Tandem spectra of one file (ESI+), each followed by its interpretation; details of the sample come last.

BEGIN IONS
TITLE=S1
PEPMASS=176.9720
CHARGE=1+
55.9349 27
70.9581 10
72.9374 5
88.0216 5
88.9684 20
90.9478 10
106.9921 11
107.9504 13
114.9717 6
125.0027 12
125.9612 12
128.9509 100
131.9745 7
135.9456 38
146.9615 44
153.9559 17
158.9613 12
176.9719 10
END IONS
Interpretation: Likely inorganic or metal-containing ion. Elutes at 9.1 min.

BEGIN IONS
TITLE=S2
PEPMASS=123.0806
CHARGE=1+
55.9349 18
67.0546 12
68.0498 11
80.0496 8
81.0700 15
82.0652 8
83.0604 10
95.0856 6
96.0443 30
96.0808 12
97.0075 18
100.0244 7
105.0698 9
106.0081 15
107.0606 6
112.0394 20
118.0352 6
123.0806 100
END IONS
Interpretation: Likely formula C8H10O ([M+H]+, ion C8H11O+). Elutes at 9.1 min.

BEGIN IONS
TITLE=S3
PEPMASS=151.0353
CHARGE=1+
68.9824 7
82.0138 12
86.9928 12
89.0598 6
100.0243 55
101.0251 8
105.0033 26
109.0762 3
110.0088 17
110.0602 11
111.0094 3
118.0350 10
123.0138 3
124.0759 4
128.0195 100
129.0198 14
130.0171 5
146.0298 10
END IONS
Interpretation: Reads as magnesium adduct ion (MgC5H7N2O2+). Elutes at 9.1 min.

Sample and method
Sample origin: Mus musculus
Instrument: Q Exactive
Preparation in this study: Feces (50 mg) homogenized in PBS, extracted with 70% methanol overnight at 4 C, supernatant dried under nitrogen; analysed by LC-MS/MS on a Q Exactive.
Run details: treatment: mono-colonized with Streptococcus mitis; material: feces
Dataset: Mono-Colonized GF Reporter Mice
